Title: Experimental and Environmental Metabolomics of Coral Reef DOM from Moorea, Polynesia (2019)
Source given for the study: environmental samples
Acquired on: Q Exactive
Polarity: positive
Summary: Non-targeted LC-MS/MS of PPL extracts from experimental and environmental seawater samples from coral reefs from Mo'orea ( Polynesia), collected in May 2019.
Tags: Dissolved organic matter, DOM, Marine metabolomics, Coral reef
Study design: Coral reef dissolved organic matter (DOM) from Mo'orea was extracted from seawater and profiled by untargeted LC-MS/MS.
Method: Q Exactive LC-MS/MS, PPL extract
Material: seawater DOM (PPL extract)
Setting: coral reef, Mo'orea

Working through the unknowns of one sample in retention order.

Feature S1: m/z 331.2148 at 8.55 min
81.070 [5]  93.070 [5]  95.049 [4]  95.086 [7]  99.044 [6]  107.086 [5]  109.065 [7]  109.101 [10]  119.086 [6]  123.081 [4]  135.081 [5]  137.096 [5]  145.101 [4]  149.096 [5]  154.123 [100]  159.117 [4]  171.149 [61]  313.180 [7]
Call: Fragments with one fitting formula: 171.149 C9H19N2O+, 154.123 C9H16NO+, 137.096 C9H13O+, 119.086 C9H11+, 109.101 C8H13+, 109.065 C7H9O+, 107.086 C8H11+, 99.044 C5H7O2+, 95.086 C7H11+, 93.070 C7H9+.

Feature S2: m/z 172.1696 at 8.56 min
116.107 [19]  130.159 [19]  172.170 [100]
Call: C10H22NO+; most likely C10H21NO as [M+H]+. No structure assigned. Likely class: Carboxylic acids and derivatives. Estimated probability 0.99.
Annotated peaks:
  116.107: C6H14NO+ (loss of C4H8)
  130.159: C8H20N+ (loss of C2H2O)
  172.170: C10H22NO+ (precursor)
Candidates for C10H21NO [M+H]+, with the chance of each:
  N,N-Dibutylacetamide, CCCCN(CCCC)C(C)=O 39%
  not listed 61%

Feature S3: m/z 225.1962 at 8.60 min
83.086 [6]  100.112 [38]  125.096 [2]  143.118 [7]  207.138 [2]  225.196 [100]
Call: Likely Dicyclohexylurea, O=C(NC1CCCCC1)NC1CCCCC1 (C13H24N2O, [M+H]+). Estimated probability 0.70.
Annotated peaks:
  83.086: C6H11+ (loss of C7H14N2O)
  100.112: C6H14N+ (loss of C7H11NO)
  125.096: C8H13O+ (loss of C5H12N2)
  143.118: C7H15N2O+ (loss of C6H10)
  225.196: C13H25N2O+ (precursor)
Candidates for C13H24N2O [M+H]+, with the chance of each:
  Dicyclohexylurea, O=C(NC1CCCCC1)NC1CCCCC1 70%
  not listed 30%

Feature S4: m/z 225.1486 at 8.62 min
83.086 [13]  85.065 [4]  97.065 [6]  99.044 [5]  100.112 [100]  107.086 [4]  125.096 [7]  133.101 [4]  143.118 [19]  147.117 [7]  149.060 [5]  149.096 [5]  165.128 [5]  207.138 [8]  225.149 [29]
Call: C13H21O3+; most likely C13H20O3 as [M+H]+. No structure assigned.

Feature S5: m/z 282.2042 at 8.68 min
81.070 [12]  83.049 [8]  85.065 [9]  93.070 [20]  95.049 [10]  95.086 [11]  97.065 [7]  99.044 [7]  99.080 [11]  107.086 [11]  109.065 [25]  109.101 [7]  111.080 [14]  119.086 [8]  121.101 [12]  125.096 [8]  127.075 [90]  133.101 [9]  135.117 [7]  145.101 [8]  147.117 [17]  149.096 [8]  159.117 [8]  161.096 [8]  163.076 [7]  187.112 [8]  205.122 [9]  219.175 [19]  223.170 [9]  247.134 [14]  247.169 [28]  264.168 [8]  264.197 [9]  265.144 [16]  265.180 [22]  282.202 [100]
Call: Fragments with one fitting formula: 99.080 C6H11O+, 85.065 C5H9O+, 81.070 C6H9+.

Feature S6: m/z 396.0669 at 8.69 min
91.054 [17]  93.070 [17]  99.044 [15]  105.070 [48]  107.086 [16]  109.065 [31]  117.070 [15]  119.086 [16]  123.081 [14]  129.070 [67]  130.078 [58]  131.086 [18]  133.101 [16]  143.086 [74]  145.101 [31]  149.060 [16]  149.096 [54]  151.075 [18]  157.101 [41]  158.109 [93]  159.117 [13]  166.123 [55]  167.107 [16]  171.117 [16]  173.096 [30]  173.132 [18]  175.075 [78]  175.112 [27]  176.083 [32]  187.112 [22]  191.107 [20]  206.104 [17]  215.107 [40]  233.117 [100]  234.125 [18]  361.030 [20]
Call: Formula candidates: C18H19ClNO5S+ (score 0.12, explains 100%); C11H20NNaO11P+ (score 0.11, explains 100%). Precursor loses H2O + NH3 to 361.030. Fragments with one fitting formula: 173.132 C13H17+, 171.117 C13H15+, 166.123 C10H16NO+, 159.117 C12H15+, 157.101 C12H13+, 151.075 C9H11O2+, 149.096 C10H13O+, 145.101 C11H13+, 143.086 C11H11+, 133.101 C10H13+, 131.086 C10H11+, 129.070 C10H9+, 119.086 C9H11+, 117.070 C9H9+, 109.065 C7H9O+, 107.086 C8H11+, 105.070 C8H9+, 99.044 C5H7O2+, 93.070 C7H9+, 91.054 C7H7+. Often a marker: 91.054 (benzyl or tropylium); isomers are possible.

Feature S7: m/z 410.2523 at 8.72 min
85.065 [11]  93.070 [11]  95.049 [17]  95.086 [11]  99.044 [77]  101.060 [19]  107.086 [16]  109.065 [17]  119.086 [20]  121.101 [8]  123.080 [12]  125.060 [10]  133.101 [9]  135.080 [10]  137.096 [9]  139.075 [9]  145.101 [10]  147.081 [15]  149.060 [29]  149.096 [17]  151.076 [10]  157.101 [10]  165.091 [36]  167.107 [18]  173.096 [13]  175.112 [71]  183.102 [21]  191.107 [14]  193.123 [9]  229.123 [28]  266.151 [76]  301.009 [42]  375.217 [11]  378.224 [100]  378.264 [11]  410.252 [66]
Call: Tentative composition C22H36NO6+. This scan alone may not settle the call. Estimated probability 0.71.
Annotated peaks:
  85.065: C5H9O+
  93.070: C7H9+
  95.049: C6H7O+
  95.086: C7H11+
  99.044: C5H7O2+
  101.060: C5H9O2+
  107.086: C8H11+
  109.065: C7H9O+
  119.086: C9H11+
  125.060: C7H9O2+
  133.101: C10H13+
  135.080: C9H11O+
  137.096: C9H13O+
  139.075: C8H11O2+
  145.101: C11H13+
  147.081: C10H11O+
  149.060: C9H9O2+
  149.096: C10H13O+
  151.076: C9H11O2+
  157.101: C12H13+
  165.091: C10H13O2+
  167.107: C10H15O2+
  173.096: C12H13O+
  175.112: C12H15O+
  183.102: C10H15O3+
  191.107: C12H15O2+
  193.123: C12H17O2+
  266.151: C15H22O4+•
  375.217: C22H31O5+ (loss of H2O + NH3)
  410.252: C22H36NO6+ (precursor)

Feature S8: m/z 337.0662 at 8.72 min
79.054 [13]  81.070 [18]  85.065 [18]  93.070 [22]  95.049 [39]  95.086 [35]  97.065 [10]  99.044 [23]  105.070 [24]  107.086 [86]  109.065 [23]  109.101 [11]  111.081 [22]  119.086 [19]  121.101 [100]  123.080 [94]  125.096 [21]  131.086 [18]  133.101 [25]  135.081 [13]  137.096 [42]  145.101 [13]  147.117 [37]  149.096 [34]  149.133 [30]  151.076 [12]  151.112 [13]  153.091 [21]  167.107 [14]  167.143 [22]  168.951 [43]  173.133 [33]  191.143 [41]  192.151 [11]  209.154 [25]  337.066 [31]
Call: Fragments with one fitting formula: 151.076 C9H11O2+, 135.081 C9H11O+, 133.101 C10H13+, 131.086 C10H11+, 125.096 C8H13O+, 119.086 C9H11+, 111.081 C7H11O+, 109.101 C8H13+, 109.065 C7H9O+, 107.086 C8H11+, 105.070 C8H9+, 99.044 C5H7O2+, 97.065 C6H9O+, 95.086 C7H11+, 95.049 C6H7O+, 93.070 C7H9+, 85.065 C5H9O+, 81.070 C6H9+, 79.054 C6H7+.

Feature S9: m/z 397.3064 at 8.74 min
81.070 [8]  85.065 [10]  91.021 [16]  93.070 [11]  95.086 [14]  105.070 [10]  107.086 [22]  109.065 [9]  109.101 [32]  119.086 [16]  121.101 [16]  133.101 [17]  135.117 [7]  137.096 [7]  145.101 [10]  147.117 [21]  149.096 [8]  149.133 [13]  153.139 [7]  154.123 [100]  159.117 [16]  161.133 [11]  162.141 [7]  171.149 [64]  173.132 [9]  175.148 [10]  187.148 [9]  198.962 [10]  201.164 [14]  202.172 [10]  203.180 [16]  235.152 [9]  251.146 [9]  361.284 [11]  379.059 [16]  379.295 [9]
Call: C22H41N2O4+; most likely C22H40N2O4 as [M+H]+. No structure assigned. This scan alone may not settle the call. Estimated probability 0.74.
Annotated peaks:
  81.070: C6H9+
  85.065: C5H9O+
  93.070: C7H9+
  95.086: C7H11+
  105.070: C8H9+
  107.086: C8H11+
  109.065: C7H9O+
  109.101: C8H13+
  119.086: C9H11+
  133.101: C10H13+
  135.117: C10H15+
  137.096: C9H13O+
  145.101: C11H13+
  147.117: C11H15+
  149.096: C10H13O+
  149.133: C11H17+
  153.139: C9H17N2+
  154.123: C9H16NO+
  159.117: C12H15+
  161.133: C12H17+
  171.149: C9H19N2O+
  173.132: C13H17+
  175.148: C13H19+
  187.148: C14H19+
  201.164: C15H21+ (loss of C7H20N2O4)
  202.172: C15H22+•
  203.180: C15H23+ (loss of C7H18N2O4)
  361.284: C22H37N2O2+ (loss of 2 H2O)
  379.295: C22H39N2O3+ (loss of H2O)

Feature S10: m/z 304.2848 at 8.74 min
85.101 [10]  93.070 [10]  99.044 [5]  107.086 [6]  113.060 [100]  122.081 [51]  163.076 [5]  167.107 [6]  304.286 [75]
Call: Tentative composition C17H38NO3+. Estimated probability 0.55.
Annotated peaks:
  85.101: C6H13+
  93.070: C7H9+
  99.044: C5H7O2+
  107.086: C8H11+ (loss of C9H27NO3)
  113.060: C6H9O2+ (loss of C11H29NO)
  122.081: C4H12NO3+ (loss of C13H26)
  304.286: C17H38NO3+ (precursor)
Candidates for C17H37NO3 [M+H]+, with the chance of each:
  N,N-bis(2-hydroxyethyl)tridecan-1-amine oxide, CCCCCCCCCCCCC[N+]([O-])(CCO)CCO 44%
  not listed 56%

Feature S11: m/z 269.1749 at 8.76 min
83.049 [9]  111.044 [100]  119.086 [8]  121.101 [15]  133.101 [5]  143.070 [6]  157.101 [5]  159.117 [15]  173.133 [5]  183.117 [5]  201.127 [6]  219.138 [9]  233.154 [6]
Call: C15H25O4+; most likely C15H24O4 as [M+H]+. No structure assigned. Estimated probability 0.75.
Annotated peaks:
  83.049: C5H7O+ (loss of C10H18O3)
  111.044: C6H7O2+ (loss of C9H18O2)
  119.086: C9H11+ (loss of C6H14O4)
  133.101: C10H13+ (loss of C5H12O4)
  143.070: C7H11O3+ (loss of C8H14O)
  157.101: C12H13+ (loss of C3H12O4)
  159.117: C12H15+ (loss of C3H10O4)
  173.133: C13H17+ (loss of C2H8O4)
  183.117: C14H15+ (loss of CH10O4)
  201.127: C14H17O+ (loss of CH8O3)
  219.138: C14H19O2+ (loss of CH6O2)
  233.154: C15H21O2+ (loss of 2 H2O)

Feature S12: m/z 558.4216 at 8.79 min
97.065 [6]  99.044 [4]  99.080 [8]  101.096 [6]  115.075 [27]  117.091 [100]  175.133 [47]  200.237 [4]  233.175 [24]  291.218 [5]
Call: Tentatively PPG (9), CC(O)COC(C)COC(C)COC(C)COC(C)COC(C)COC(C)COC(C)COC(C)CO (C27H56O10, [M+NH4]+). Likely class: Organooxygen compounds. Estimated probability 0.65.
Annotated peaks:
  97.065: C6H9O+
  99.044: C5H7O2+
  99.080: C6H11O+
  101.096: C6H13O+
  115.075: C6H11O2+
  117.091: C6H13O2+
  175.133: C9H19O3+
  200.237: C13H30N+
  233.175: C12H25O4+
Candidates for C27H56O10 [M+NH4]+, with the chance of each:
  PPG (9), CC(O)COC(C)COC(C)COC(C)COC(C)COC(C)COC(C)COC(C)COC(C)CO 65%
  not listed 35%

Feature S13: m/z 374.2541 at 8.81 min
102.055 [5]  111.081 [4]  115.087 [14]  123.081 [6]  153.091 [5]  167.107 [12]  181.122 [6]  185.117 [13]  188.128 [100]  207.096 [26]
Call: Tentative composition C19H36NO6+. Another ion of the same compound would help confirm this. Estimated probability 0.72.
Annotated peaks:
  102.055: C4H8NO2+
  111.081: C7H11O+
  153.091: C9H13O2+
  167.107: C10H15O2+
  181.122: C11H17O2+ (loss of C8H19NO4)
  185.117: C10H17O3+ (loss of C9H19NO3)
  188.128: C9H18NO3+ (loss of C10H18O3)

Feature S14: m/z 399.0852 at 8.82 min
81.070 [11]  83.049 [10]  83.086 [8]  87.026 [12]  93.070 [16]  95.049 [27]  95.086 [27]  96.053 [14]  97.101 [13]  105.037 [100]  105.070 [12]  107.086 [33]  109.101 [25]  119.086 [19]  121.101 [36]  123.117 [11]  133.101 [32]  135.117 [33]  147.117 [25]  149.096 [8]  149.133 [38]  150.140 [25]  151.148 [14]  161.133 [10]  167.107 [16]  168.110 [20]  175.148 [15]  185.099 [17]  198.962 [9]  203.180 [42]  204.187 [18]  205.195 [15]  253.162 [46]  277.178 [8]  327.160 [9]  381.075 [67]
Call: Precursor loses H2O to 381.075. Fragments with one fitting formula: 167.107 C10H15O2+, 161.133 C12H17+, 151.148 C11H19+, 149.133 C11H17+, 149.096 C10H13O+, 147.117 C11H15+, 135.117 C10H15+, 133.101 C10H13+, 123.117 C9H15+, 119.086 C9H11+, 109.101 C8H13+, 107.086 C8H11+, 105.070 C8H9+, 97.101 C7H13+, 95.086 C7H11+, 95.049 C6H7O+, 93.070 C7H9+, 83.086 C6H11+, 83.049 C5H7O+, 81.070 C6H9+.

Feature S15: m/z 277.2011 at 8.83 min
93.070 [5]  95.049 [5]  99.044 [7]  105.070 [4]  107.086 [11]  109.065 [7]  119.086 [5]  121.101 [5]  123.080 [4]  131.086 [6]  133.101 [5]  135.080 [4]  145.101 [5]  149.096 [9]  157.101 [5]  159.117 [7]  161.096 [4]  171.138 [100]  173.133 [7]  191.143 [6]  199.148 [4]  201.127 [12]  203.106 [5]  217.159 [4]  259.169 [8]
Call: Tentative composition C14H29O5+. Estimated probability 0.57.
Annotated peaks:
  93.070: C7H9+ (loss of C7H20O5)
  95.049: C6H7O+ (loss of C8H22O4)
  99.044: C5H7O2+ (loss of C9H22O3)
  105.070: C8H9+ (loss of C6H20O5)
  107.086: C8H11+ (loss of C6H18O5)
  109.065: C7H9O+ (loss of C7H20O4)
  119.086: C9H11+ (loss of C5H18O5)
  131.086: C10H11+ (loss of C4H18O5)
  133.101: C10H13+ (loss of C4H16O5)
  135.080: C9H11O+ (loss of C5H18O4)
  145.101: C11H13+ (loss of C3H16O5)
  149.096: C10H13O+ (loss of C4H16O4)
  159.117: C12H15+ (loss of C2H14O5)
  161.096: C11H13O+ (loss of C3H16O4)
  171.138: C10H19O2+ (loss of C4H10O3)
  173.133: C13H17+ (loss of CH12O5)
  191.143: C13H19O+ (loss of CH10O4)
Candidates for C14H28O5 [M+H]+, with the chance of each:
  2-[2-(2-hydroxyethoxy)ethoxy]ethyl 2-ethylhexanoate, CCCCC(CC)C(=O)OCCOCCOCCO 20%
  2-[2-(2-hydroxyethoxy)ethoxy]ethyl octanoate, CCCCCCCC(=O)OCCOCCOCCO 17%
  2-[2-(2-hydroxyethoxy)ethoxy]ethyl 6-methylheptanoate, CC(C)CCCCC(=O)OCCOCCOCCO 4%
  not listed 59%

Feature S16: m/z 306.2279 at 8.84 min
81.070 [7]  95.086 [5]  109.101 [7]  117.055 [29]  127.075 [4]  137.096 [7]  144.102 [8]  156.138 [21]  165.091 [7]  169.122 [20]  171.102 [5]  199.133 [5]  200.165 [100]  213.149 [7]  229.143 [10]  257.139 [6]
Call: C15H32NO5+; most likely C15H31NO5 as [M+H]+. No structure assigned. Estimated probability 0.90.
Annotated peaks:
  81.070: C6H9+
  95.086: C7H11+
  109.101: C8H13+ (loss of C7H19NO5)
  117.055: C5H9O3+ (loss of C10H23NO2)
  127.075: C7H11O2+ (loss of C8H21NO3)
  137.096: C9H13O+ (loss of C6H19NO4)
  144.102: C7H14NO2+ (loss of C8H18O3)
  156.138: C9H18NO+ (loss of C6H14O4)
  165.091: C10H13O2+ (loss of C5H19NO3)
  200.165: C11H22NO2+ (loss of C4H10O3)
  213.149: C12H21O3+ (loss of C3H11NO2)
  229.143: C12H21O4+ (loss of C3H11NO)
Candidates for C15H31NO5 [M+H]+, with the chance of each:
  CCCCN(CCCC)C(=O)OCCOCCOCCO (in silico) 13%
  not listed 87%
